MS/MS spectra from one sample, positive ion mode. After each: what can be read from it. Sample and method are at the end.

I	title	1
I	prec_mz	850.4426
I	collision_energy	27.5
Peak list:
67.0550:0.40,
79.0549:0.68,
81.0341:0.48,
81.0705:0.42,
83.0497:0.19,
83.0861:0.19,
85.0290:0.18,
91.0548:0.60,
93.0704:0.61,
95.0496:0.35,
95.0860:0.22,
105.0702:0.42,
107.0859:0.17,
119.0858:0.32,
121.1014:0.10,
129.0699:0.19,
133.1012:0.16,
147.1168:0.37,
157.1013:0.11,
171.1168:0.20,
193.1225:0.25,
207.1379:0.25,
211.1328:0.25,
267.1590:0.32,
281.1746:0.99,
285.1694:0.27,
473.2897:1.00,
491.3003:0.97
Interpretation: Ion C40H68NO18+, likely [M+NH4]+ of C40H64O18; structure open.
Fragment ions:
  491.3003: C28H43O7+
  473.2897: C28H41O6+
  285.1694: C15H25O5+
  281.1746: C16H25O4+
  267.1590: C15H23O4+
  211.1328: C12H19O3+
  207.1379: C13H19O2+
  193.1225: C12H17O2+
  171.1168: C13H15+
  157.1013: C12H13+
  147.1168: C11H15+
  133.1012: C10H13+
  129.0699: C10H9+
  121.1014: C9H13+
  119.0858: C9H11+
  107.0859: C8H11+
  105.0702: C8H9+
  95.0860: C7H11+
  95.0496: C6H7O+
  93.0704: C7H9+
  91.0548: C7H7+
  85.0290: C4H5O2+
  83.0861: C6H11+
  83.0497: C5H7O+
  81.0705: C6H9+
  81.0341: C5H5O+
  79.0549: C6H7+
  67.0550: C5H7+

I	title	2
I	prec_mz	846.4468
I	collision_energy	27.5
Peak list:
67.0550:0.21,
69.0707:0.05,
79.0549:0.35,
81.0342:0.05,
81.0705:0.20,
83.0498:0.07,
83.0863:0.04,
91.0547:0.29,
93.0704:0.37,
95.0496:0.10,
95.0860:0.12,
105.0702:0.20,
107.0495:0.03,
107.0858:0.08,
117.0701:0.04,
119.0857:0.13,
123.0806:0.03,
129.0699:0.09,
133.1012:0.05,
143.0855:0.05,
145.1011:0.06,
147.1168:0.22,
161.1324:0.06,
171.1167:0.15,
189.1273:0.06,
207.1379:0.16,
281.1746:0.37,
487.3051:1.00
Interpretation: Ion C41H68NO17+, likely [M+NH4]+ of C41H64O17; structure open.
Fragment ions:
  487.3051: C29H43O6+
  281.1746: C16H25O4+
  207.1379: C13H19O2+
  189.1273: C13H17O+
  171.1167: C13H15+
  161.1324: C12H17+
  147.1168: C11H15+
  145.1011: C11H13+
  143.0855: C11H11+
  133.1012: C10H13+
  129.0699: C10H9+
  119.0857: C9H11+
  117.0701: C9H9+
  107.0858: C8H11+
  105.0702: C8H9+
  95.0860: C7H11+
  95.0496: C6H7O+
  93.0704: C7H9+
  91.0547: C7H7+
  83.0498: C5H7O+
  81.0705: C6H9+
  81.0342: C5H5O+
  79.0549: C6H7+
  69.0707: C5H9+
  67.0550: C5H7+

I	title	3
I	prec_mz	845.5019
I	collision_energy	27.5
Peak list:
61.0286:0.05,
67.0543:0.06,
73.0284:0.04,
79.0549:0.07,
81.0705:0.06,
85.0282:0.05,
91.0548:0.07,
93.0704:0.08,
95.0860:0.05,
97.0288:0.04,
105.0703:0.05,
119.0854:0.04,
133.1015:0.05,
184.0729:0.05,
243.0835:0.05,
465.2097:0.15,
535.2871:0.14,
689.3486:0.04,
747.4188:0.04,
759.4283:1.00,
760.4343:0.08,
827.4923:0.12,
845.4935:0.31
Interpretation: Precursor loses H2O to 827.4923. Low-mass fragments fit 105.0703 C8H9+, 93.0704 C7H9+, 85.0282 C4H5O2+, 67.0543 C5H7+, 61.0286 C2H5O2+. Formula: undetermined. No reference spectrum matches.

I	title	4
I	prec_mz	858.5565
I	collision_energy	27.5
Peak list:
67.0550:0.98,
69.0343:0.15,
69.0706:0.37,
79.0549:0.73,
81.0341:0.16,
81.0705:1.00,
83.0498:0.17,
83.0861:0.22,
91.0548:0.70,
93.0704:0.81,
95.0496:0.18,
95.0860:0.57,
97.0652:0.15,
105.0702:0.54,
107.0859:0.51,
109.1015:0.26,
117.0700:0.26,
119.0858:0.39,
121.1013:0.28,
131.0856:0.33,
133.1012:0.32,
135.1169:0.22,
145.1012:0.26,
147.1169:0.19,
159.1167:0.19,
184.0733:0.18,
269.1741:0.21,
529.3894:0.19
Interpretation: Tentative composition C45H80NO14+.
Fragment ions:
  529.3894: C33H53O5+
  269.1741: C15H25O4+
  184.0733: C9H12O4+•
  159.1167: C12H15+
  147.1169: C11H15+
  145.1012: C11H13+
  135.1169: C10H15+
  133.1012: C10H13+
  131.0856: C10H11+
  121.1013: C9H13+
  119.0858: C9H11+
  117.0700: C9H9+
  109.1015: C8H13+
  107.0859: C8H11+
  105.0702: C8H9+
  97.0652: C6H9O+
  95.0860: C7H11+
  95.0496: C6H7O+
  93.0704: C7H9+
  91.0548: C7H7+
  83.0861: C6H11+
  83.0498: C5H7O+
  81.0705: C6H9+
  81.0341: C5H5O+
  79.0549: C6H7+
  69.0706: C5H9+
  69.0343: C4H5O+
  67.0550: C5H7+

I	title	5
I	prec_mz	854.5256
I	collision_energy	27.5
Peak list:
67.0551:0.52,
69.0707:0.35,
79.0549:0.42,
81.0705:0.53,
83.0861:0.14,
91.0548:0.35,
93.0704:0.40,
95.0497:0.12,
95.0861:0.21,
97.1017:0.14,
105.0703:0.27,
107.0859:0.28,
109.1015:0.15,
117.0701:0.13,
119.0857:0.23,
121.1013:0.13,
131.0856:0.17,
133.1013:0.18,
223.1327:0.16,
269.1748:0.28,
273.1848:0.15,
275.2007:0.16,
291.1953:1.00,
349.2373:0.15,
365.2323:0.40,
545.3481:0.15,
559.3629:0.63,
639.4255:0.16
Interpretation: Low-mass fragments fit 133.1013 C10H13+, 131.0856 C10H11+, 121.1013 C9H13+, 119.0857 C9H11+, 117.0701 C9H9+, 109.1015 C8H13+, 107.0859 C8H11+, 105.0703 C8H9+, 97.1017 C7H13+, 95.0861 C7H11+, 95.0497 C6H7O+, 93.0704 C7H9+, 91.0548 C7H7+. Often a marker: 91.0548 (benzyl or tropylium); isomers are possible. Formula: undetermined. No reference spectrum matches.

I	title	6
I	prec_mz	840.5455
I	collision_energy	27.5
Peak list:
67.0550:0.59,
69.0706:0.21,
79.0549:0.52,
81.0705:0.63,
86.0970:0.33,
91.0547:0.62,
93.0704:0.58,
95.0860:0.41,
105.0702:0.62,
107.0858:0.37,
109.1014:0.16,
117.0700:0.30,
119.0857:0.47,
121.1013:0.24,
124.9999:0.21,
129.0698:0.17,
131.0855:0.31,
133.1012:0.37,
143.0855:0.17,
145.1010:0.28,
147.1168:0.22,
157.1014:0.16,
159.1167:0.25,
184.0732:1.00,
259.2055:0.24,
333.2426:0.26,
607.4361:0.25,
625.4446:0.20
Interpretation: Low-mass fragments fit 159.1167 C12H15+, 157.1014 C12H13+, 147.1168 C11H15+, 145.1010 C11H13+, 143.0855 C11H11+, 133.1012 C10H13+, 131.0855 C10H11+, 129.0698 C10H9+, 121.1013 C9H13+, 119.0857 C9H11+, 117.0700 C9H9+, 109.1014 C8H13+, 107.0858 C8H11+, 105.0702 C8H9+, 95.0860 C7H11+, 93.0704 C7H9+, 91.0547 C7H7+, 86.0970 C5H12N+. Often a marker: 91.0547 (benzyl or tropylium); isomers are possible. Formula: undetermined. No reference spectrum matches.

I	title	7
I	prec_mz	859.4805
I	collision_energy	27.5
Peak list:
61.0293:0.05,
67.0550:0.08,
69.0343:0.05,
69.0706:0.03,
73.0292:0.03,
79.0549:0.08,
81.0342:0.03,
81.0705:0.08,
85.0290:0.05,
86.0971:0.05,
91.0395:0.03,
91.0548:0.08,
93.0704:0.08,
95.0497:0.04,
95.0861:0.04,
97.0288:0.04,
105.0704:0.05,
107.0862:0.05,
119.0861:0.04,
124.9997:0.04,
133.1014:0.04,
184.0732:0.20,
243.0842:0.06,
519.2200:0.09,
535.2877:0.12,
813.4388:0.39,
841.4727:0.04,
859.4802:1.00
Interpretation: Precursor loses C2H6O to 813.4388. Low-mass fragments fit 133.1014 C10H13+, 119.0861 C9H11+, 105.0704 C8H9+, 97.0288 C5H5O2+, 93.0704 C7H9+, 91.0548 C7H7+, 91.0395 C3H7O3+. Often a marker: 91.0548 (benzyl or tropylium); isomers are possible. Formula: undetermined. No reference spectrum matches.

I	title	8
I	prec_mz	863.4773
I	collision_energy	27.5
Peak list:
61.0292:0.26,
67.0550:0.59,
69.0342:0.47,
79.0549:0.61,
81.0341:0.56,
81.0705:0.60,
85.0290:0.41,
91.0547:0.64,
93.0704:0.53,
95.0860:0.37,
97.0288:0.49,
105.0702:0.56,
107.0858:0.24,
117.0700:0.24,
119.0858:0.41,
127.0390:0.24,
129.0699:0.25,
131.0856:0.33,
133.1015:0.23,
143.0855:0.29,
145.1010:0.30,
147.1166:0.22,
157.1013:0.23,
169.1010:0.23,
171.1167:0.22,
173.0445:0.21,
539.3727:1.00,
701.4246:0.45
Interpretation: Precursor loses C6H10O5 to 701.4246, C12H20O10 to 539.3727. Low-mass fragments fit 173.0445 C7H9O5+, 171.1167 C13H15+, 169.1010 C13H13+, 157.1013 C12H13+, 147.1166 C11H15+, 145.1010 C11H13+, 143.0855 C11H11+, 133.1015 C10H13+, 131.0856 C10H11+, 129.0699 C10H9+, 127.0390 C6H7O3+, 119.0858 C9H11+, 117.0700 C9H9+, 107.0858 C8H11+, 105.0702 C8H9+, 97.0288 C5H5O2+, 95.0860 C7H11+, 93.0704 C7H9+, 91.0547 C7H7+. Often a marker: 91.0547 (benzyl or tropylium); isomers are possible. Formula: undetermined. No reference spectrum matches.

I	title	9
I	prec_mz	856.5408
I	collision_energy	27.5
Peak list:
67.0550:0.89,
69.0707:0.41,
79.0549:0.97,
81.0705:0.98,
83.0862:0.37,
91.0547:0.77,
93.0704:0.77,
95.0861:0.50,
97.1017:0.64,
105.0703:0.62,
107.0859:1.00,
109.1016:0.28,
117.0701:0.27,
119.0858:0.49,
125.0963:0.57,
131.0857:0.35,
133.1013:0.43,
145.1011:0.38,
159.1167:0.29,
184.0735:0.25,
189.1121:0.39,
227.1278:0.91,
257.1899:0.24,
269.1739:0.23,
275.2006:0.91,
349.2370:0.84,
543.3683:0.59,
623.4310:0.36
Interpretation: Low-mass fragments fit 159.1167 C12H15+, 145.1011 C11H13+, 133.1013 C10H13+, 131.0857 C10H11+, 125.0963 C8H13O+, 119.0858 C9H11+, 117.0701 C9H9+, 109.1016 C8H13+, 107.0859 C8H11+, 105.0703 C8H9+, 97.1017 C7H13+, 95.0861 C7H11+, 93.0704 C7H9+, 91.0547 C7H7+. Often a marker: 91.0547 (benzyl or tropylium); isomers are possible. Formula: undetermined. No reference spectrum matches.

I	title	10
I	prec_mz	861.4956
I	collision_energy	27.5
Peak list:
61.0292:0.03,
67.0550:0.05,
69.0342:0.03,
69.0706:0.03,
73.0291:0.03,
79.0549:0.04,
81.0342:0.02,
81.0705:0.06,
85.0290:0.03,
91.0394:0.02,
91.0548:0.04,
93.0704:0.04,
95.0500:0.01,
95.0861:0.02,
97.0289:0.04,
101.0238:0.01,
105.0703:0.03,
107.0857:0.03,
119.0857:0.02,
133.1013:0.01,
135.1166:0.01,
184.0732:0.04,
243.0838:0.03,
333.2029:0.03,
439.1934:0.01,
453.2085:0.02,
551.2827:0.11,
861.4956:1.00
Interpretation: Low-mass fragments fit 135.1166 C10H15+, 133.1013 C10H13+, 119.0857 C9H11+, 107.0857 C8H11+, 105.0703 C8H9+, 101.0238 C4H5O3+, 97.0289 C5H5O2+, 95.0861 C7H11+, 93.0704 C7H9+, 91.0548 C7H7+, 91.0394 C3H7O3+, 85.0290 C4H5O2+. Often a marker: 91.0548 (benzyl or tropylium); isomers are possible. Formula: undetermined. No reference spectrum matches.

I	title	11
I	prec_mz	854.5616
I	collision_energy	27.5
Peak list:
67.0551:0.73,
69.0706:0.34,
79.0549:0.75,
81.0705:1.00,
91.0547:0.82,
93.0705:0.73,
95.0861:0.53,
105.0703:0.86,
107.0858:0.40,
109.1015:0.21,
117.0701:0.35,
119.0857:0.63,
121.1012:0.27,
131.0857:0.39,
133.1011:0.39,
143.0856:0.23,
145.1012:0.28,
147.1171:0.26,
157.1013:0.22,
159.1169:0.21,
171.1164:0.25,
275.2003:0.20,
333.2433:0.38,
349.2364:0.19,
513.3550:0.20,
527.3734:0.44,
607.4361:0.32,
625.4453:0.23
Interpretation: Low-mass fragments fit 159.1169 C12H15+, 157.1013 C12H13+, 147.1171 C11H15+, 145.1012 C11H13+, 143.0856 C11H11+, 133.1011 C10H13+, 131.0857 C10H11+, 121.1012 C9H13+, 119.0857 C9H11+, 117.0701 C9H9+, 109.1015 C8H13+, 107.0858 C8H11+, 105.0703 C8H9+, 95.0861 C7H11+, 91.0547 C7H7+. Often a marker: 91.0547 (benzyl or tropylium); isomers are possible. Formula: undetermined. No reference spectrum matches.

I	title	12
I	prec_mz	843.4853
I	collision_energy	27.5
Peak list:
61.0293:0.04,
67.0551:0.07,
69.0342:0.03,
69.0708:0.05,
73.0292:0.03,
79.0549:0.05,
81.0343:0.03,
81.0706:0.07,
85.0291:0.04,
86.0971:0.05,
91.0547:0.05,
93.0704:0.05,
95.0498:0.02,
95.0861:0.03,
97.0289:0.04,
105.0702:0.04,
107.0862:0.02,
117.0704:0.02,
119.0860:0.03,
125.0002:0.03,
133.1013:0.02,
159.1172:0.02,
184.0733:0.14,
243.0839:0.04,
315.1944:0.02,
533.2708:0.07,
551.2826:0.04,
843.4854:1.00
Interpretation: Low-mass fragments fit 159.1172 C12H15+, 133.1013 C10H13+, 119.0860 C9H11+, 117.0704 C9H9+, 105.0702 C8H9+, 97.0289 C5H5O2+, 95.0861 C7H11+, 93.0704 C7H9+, 91.0547 C7H7+. Often a marker: 91.0547 (benzyl or tropylium); isomers are possible. Formula: undetermined. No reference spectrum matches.

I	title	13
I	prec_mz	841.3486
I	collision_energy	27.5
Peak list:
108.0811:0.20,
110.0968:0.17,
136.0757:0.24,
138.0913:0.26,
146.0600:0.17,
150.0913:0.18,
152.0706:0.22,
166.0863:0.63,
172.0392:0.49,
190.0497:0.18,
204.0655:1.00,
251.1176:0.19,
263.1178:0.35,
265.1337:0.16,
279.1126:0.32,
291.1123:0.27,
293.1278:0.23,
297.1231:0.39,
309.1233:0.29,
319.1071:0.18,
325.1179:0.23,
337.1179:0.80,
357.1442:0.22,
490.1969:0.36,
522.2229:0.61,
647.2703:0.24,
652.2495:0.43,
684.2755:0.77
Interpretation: Tentatively COC(=O)C1C(=O)c2c([nH]c(Cc3[nH]c(C=O)c(C)c3CCOC3OC(CO)C(O)C(O)C3O)c2C)C1c1[nH]c(CC2NC(=O)C(C(O)CO)=C2C)c(C)c1CCC(=O)O or a related isomer (C41H52N4O15, [M+H]+).
Fragment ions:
  684.2755: C34H42N3O12+
  652.2495: C33H38N3O11+
  522.2229: C28H32N3O7+
  490.1969: C27H28N3O6+
  357.1442: C19H21N2O5+
  337.1179: C19H17N2O4+
  325.1179: C18H17N2O4+
  319.1071: C19H15N2O3+
  309.1233: C18H17N2O3+
  297.1231: C17H17N2O3+
  293.1278: C18H17N2O2+
  291.1123: C18H15N2O2+
  279.1126: C17H15N2O2+
  265.1337: C17H17N2O+
  263.1178: C17H15N2O+
  251.1176: C16H15N2O+
  204.0655: C11H10NO3+
  190.0497: C10H8NO3+
  172.0392: C10H6NO2+
  166.0863: C9H12NO2+
  152.0706: C8H10NO2+
  150.0913: C9H12NO+
  146.0600: C9H8NO+
  138.0913: C8H12NO+
  136.0757: C8H10NO+
  110.0968: C7H12N+
  108.0811: C7H10N+
Structure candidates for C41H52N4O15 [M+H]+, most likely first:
  COC(=O)C1C(=O)c2c([nH]c(Cc3[nH]c(C=O)c(C)c3CCOC3OC(CO)C(O)C(O)C3O)c2C)C1c1[nH]c(CC2NC(=O)C(C(O)CO)=C2C)c(C)c1CCC(=O)O (0.56)
  COC(=O)C1C(=O)c2c([nH]c(Cc3[nH]c(C=O)c(C)c3CCO)c2C)C1c1[nH]c(CC2NC(=O)C(C(O)CO)=C2C)c(C)c1CCC(=O)OC1OC(CO)C(O)C(O)C1O (in silico) (0.03)
  something else (0.41)

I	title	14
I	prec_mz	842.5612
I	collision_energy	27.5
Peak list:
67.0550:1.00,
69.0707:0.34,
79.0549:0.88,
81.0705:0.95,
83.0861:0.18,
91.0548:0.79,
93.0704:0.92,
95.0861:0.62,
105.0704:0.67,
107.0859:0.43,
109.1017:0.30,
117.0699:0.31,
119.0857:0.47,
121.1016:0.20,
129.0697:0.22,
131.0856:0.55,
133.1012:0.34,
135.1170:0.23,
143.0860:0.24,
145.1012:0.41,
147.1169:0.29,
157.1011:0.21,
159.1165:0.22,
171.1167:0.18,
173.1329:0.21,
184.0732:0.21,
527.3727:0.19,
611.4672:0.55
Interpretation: Low-mass fragments fit 173.1329 C13H17+, 171.1167 C13H15+, 159.1165 C12H15+, 157.1011 C12H13+, 147.1169 C11H15+, 145.1012 C11H13+, 143.0860 C11H11+, 135.1170 C10H15+, 133.1012 C10H13+, 131.0856 C10H11+, 129.0697 C10H9+, 121.1016 C9H13+, 119.0857 C9H11+, 117.0699 C9H9+, 109.1017 C8H13+, 107.0859 C8H11+, 105.0704 C8H9+, 95.0861 C7H11+, 93.0704 C7H9+. Formula: undetermined. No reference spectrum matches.

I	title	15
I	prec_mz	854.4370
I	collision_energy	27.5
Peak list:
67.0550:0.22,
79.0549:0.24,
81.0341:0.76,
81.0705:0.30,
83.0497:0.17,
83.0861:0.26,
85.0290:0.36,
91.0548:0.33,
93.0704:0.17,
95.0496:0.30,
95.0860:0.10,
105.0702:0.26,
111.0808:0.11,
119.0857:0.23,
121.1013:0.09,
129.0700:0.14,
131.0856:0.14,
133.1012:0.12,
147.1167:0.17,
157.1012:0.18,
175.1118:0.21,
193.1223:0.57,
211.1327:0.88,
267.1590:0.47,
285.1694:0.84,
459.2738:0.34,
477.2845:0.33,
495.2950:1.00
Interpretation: Tentative composition C39H68NO19+.
Fragment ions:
  495.2950: C27H43O8+
  477.2845: C27H41O7+
  459.2738: C27H39O6+
  285.1694: C15H25O5+
  267.1590: C15H23O4+
  211.1327: C12H19O3+
  193.1223: C12H17O2+
  175.1118: C12H15O+
  157.1012: C12H13+
  147.1167: C11H15+
  133.1012: C10H13+
  131.0856: C10H11+
  129.0700: C10H9+
  121.1013: C9H13+
  119.0857: C9H11+
  111.0808: C7H11O+
  105.0702: C8H9+
  95.0860: C7H11+
  95.0496: C6H7O+
  93.0704: C7H9+
  91.0548: C7H7+
  85.0290: C4H5O2+
  83.0861: C6H11+
  83.0497: C5H7O+
  81.0705: C6H9+
  81.0341: C5H5O+
  79.0549: C6H7+
  67.0550: C5H7+

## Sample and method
Species named by the depositors: Carya illinoinensis
MS platform: Q Exactive
Project: Reference metabolome of Carya illinoinensis, several tissues, redundant spectra removed
